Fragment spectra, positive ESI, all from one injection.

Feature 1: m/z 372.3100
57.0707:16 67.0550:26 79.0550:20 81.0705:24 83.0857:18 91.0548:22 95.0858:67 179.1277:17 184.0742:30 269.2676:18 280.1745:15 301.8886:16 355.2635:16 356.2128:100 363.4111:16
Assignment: Ion formula probably C21H42NO4+. This scan alone may not settle the call. Retention 6.1 min.

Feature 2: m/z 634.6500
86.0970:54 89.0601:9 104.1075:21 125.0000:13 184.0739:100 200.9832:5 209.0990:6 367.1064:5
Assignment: By mass alone: 104.1075 C5H14NO+, 89.0601 C4H9O2+, 86.0970 C5H12N+. Possible markers: 104.1075 (choline). No confident formula. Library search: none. Retention 6.1 min.

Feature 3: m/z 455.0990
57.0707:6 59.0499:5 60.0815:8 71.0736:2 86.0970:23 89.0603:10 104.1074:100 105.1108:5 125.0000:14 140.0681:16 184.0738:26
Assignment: By mass alone: 104.1074 C5H14NO+, 89.0603 C4H9O2+, 86.0970 C5H12N+, 60.0815 C3H10N+, 59.0499 C3H7O+, 57.0707 C4H9+. Possible markers: 104.1074 (choline). No confident formula. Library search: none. Retention 6.1 min.

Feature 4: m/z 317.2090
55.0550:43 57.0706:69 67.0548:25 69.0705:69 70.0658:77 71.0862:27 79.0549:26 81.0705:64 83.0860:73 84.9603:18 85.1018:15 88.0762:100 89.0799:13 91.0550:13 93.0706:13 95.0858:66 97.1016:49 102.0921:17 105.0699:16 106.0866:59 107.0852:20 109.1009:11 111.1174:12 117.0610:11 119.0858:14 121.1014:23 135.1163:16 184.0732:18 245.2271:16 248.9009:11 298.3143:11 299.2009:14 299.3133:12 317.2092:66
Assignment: Losses from the precursor: H2O to 299.2009. Ranked ion formulas (unconfirmed): C15H29N2O5+, score 0.52. The first would be C15H28N2O5 as [M+H]+. If C15H29N2O5+: fragments: 135.1163 C10H15+, 121.1014 C9H13+, 119.0858 C9H11+, 111.1174 C8H15+, 109.1009 C8H13+, 107.0852 C8H11+, 106.0866 C4H12NO2+, 105.0699 C8H9+, 102.0921 C5H12NO+, 97.1016 C7H13+, 95.0858 C7H11+, 93.0706 C7H9+, 91.0550 C7H7+, 88.0762 C4H10NO+, 85.1018 C6H13+, 83.0860 C6H11+, 81.0705 C6H9+, 79.0549 C6H7+, 71.0862 C5H11+, 70.0658 C4H8N+, 69.0705 C5H9+, 67.0548 C5H7+, 57.0706 C4H9+, 55.0550 C4H7+. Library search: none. Retention 6.2 min.

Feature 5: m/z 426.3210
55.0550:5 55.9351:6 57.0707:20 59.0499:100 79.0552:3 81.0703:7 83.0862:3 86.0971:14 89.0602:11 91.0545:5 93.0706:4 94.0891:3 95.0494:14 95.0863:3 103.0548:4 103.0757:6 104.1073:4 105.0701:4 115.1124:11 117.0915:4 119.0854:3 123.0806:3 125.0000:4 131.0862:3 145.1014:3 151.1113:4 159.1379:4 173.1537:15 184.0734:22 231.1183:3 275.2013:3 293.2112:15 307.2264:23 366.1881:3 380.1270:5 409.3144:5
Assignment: Ion formula probably C24H44NO5+. (p = 0.87). Retention 6.2 min.
Annotated peaks: 307.2264 C19H31O3+ | 293.2112 C18H29O3+ | 173.1537 C10H21O2+ | 159.1379 C9H19O2+ | 151.1113 C10H15O+ | 115.1124 C7H15O+ | 105.0701 C8H9+ | 104.1073 C5H14NO+ | 103.0757 C5H11O2+ | 103.0548 C8H7+ | 95.0494 C6H7O+ | 91.0545 C7H7+ | 86.0971 C5H12N+ | 81.0703 C6H9+ | 59.0499 C3H7O+ | 57.0707 C4H9+ | 55.0550 C4H7+

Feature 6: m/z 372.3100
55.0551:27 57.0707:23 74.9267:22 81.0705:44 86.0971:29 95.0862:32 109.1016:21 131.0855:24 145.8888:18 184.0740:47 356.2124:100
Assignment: By mass alone: 109.1016 C8H13+, 95.0862 C7H11+, 86.0971 C5H12N+, 81.0705 C6H9+, 57.0707 C4H9+, 55.0551 C4H7+. No confident formula. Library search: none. Retention 6.2 min.

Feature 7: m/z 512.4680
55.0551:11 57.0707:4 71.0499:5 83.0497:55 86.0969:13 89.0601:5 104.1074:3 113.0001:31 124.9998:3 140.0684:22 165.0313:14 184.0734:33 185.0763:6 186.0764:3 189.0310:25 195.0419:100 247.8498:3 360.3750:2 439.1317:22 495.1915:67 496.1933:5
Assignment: By mass alone: 86.0969 C5H12N+, 55.0551 C4H7+. No confident formula. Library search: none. Retention 6.2 min.

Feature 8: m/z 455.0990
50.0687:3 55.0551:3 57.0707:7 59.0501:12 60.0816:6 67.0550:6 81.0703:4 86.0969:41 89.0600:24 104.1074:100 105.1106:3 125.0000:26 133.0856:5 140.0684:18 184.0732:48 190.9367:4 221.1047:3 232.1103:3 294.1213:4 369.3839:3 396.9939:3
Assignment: By mass alone: 104.1074 C5H14NO+, 89.0600 C4H9O2+, 86.0969 C5H12N+, 67.0550 C5H7+, 60.0816 C3H10N+, 59.0501 C3H7O+, 57.0707 C4H9+. Possible markers: 104.1074 (choline), 89.0600 (polyethylene glycol unit). No confident formula. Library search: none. Retention 6.2 min.

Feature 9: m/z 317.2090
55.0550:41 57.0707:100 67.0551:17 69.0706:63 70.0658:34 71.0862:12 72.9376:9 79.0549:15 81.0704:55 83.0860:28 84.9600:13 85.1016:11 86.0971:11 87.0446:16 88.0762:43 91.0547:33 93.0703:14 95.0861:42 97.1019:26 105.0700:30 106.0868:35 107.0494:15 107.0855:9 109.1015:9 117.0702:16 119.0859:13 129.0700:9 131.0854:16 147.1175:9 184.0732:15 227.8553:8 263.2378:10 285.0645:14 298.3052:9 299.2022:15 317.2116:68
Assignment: Ranked ion formulas (unconfirmed): C15H29N2O5+, score 0.55. The first would be C15H28N2O5 as [M+H]+. If C15H29N2O5+: peaks explained: 147.1175 C11H15+, 131.0854 C10H11+, 129.0700 C10H9+, 119.0859 C9H11+, 117.0702 C9H9+, 109.1015 C8H13+, 107.0855 C8H11+, 107.0494 C7H7O+, 106.0868 C4H12NO2+, 105.0700 C8H9+, 97.1019 C7H13+, 95.0861 C7H11+, 93.0703 C7H9+, 91.0547 C7H7+, 88.0762 C4H10NO+, 87.0446 C4H7O2+, 86.0971 C5H12N+, 85.1016 C6H13+, 83.0860 C6H11+, 81.0704 C6H9+, 79.0549 C6H7+, 71.0862 C5H11+, 70.0658 C4H8N+, 69.0706 C5H9+, 67.0551 C5H7+, 57.0707 C4H9+, 55.0550 C4H7+. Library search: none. Retention 6.2 min.

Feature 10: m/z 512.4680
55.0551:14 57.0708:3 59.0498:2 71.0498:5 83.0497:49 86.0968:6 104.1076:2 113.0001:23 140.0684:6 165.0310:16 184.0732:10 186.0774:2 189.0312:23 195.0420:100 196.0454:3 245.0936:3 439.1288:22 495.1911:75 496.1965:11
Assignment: By mass alone: 86.0968 C5H12N+, 55.0551 C4H7+. No confident formula. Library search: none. Retention 6.2 min.

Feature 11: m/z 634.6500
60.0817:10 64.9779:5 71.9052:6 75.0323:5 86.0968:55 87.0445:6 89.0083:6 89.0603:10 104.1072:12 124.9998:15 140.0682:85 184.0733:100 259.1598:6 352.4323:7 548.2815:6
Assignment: By mass alone: 104.1072 C5H14NO+, 89.0603 C4H9O2+, 87.0445 C4H7O2+, 86.0968 C5H12N+, 60.0817 C3H10N+. No confident formula. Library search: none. Retention 6.2 min.

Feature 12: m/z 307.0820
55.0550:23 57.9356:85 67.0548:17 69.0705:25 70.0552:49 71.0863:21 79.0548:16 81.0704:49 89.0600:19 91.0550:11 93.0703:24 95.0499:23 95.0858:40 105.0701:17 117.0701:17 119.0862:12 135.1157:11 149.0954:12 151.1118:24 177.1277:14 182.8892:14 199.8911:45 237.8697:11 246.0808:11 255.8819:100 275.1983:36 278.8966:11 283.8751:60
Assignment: Ion formula probably C15H15O7+. This spectrum alone may not be enough to confirm it. Retention 6.2 min.

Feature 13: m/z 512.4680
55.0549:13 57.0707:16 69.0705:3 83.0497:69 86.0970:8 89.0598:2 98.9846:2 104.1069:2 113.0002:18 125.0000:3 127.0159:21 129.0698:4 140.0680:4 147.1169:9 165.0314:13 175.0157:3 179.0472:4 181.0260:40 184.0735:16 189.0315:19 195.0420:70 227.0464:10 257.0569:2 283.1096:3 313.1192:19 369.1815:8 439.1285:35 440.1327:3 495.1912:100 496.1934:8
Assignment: By mass alone: 86.0970 C5H12N+, 57.0707 C4H9+, 55.0549 C4H7+. No confident formula. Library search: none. Retention 6.2 min.

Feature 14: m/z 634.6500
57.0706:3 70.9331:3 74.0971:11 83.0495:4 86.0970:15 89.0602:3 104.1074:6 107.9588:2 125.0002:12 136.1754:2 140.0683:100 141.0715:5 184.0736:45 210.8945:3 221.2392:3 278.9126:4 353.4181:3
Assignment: By mass alone: 104.1074 C5H14NO+, 86.0970 C5H12N+, 74.0971 C4H12N+. No confident formula. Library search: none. Retention 6.2 min.

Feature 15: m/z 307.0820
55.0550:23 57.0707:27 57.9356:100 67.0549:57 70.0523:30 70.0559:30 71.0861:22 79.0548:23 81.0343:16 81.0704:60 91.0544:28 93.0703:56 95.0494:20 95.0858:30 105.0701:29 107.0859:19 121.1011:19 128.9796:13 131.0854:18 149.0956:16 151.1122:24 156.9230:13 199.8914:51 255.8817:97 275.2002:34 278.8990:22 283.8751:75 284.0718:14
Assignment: Ion formula probably C15H15O7+. This spectrum alone may not be enough to confirm it. Retention 6.2 min.

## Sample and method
Organism or sample type: Papio
MS platform: Q Exactive
Preparation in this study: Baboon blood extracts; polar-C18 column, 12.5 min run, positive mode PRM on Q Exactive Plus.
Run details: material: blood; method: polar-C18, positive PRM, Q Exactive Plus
Study: Massive UTEP BB Pos PRM 04192019
